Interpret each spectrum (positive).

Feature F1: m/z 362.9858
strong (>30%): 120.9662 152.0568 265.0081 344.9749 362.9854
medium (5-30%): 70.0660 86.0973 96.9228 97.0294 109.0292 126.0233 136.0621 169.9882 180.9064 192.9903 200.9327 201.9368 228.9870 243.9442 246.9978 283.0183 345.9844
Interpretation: Losses from the precursor: H2O to 344.9749, HPO3 to 283.0183, H3PO4 to 265.0081, C6H10O5 to 200.9327. Low-mass fragments fit 109.0292 C6H5O2+, 97.0294 C5H5O2+, 86.0973 C5H12N+, 70.0660 C4H8N+. It comes off at 0.5 min.

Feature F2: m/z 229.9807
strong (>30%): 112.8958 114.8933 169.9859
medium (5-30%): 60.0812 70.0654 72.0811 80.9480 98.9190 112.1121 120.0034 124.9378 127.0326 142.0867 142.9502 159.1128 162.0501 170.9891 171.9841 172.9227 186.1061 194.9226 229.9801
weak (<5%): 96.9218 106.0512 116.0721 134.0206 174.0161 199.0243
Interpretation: Unknown. It comes off at 0.3 min.

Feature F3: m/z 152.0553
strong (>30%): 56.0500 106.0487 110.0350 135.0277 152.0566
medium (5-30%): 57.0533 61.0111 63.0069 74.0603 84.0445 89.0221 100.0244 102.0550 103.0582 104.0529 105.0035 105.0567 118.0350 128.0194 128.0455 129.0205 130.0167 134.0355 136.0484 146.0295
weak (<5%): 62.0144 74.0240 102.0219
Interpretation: Losses from the precursor: NH3 to 135.0277, CH2O2 to 106.0487, CH4S to 104.0529. Low-mass fragments fit 102.0550 C4H8NO2+, 84.0445 C4H6NO+, 74.0603 C3H8NO+, 74.0240 C2H4NO2+. It comes off at 0.4 min.

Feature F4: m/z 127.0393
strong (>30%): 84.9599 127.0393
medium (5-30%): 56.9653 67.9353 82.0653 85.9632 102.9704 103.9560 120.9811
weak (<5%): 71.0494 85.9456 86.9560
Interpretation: The ion is C6H7O3+. Another ion of the same compound would help confirm this. Some main peaks are unassigned, so the spectrum may be mixed. It comes off at 0.2 min.

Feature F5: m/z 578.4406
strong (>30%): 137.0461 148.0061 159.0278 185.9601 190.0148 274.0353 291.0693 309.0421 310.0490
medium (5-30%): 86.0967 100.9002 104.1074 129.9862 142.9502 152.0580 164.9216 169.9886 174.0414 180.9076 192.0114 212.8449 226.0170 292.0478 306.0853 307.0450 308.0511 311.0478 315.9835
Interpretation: Low-mass fragments fit 104.1074 C5H14NO+, 86.0967 C5H12N+. It comes off at 0.5 min.

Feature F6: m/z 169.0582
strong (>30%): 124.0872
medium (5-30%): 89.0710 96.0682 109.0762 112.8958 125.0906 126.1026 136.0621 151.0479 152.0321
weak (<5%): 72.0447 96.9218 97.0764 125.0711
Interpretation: Tentative composition C5H10N2NaO3+. A better scan would help confirm this. Some main peaks are unassigned, so the spectrum may be mixed. It comes off at 0.4 min.

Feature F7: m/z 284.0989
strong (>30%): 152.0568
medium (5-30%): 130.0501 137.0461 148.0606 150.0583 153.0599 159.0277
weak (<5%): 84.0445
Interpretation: Tentatively Guanosine, Nc1nc2c(ncn2C2OC(CO)C(O)C2O)c(=O)[nH]1 (C10H13N5O5, [M+H]+). (p = 0.69). It comes off at 0.4 min.
Chance of each structure for C10H13N5O5 [M+H]+: 0.69 Guanosine, Nc1nc2c(ncn2C2OC(CO)C(O)C2O)c(=O)[nH]1 | 0.31 other
Fragment ions: 84.0445 = C4H6NO+ | 130.0501 = C5H8NO3+ | 137.0461 = C5H5N4O+ | 148.0606 = C5H10NO4+ | 152.0568 = C5H6N5O+

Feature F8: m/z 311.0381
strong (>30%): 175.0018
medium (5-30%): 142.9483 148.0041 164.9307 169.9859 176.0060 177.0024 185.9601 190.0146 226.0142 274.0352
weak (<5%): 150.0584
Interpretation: Reads as metal adduct ion. (p = 0.50). It comes off at 0.4 min.

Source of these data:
Sample origin: Mus musculus
Mass spectrometer: Q-Exactive
Preparation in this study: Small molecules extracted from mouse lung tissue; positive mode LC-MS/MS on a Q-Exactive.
Latitude and longitude as deposited: 32.84 N, 117.26 W
Setting: On counter
Time: 8 weeks
Material: lung tissue
Treatment: air control
Genotype: LDLR knockout
Medium: high-fat diet
Method: positive mode LC-MS/MS, Q-Exactive
Title: Mouse Lung Tissue Extract
Accession: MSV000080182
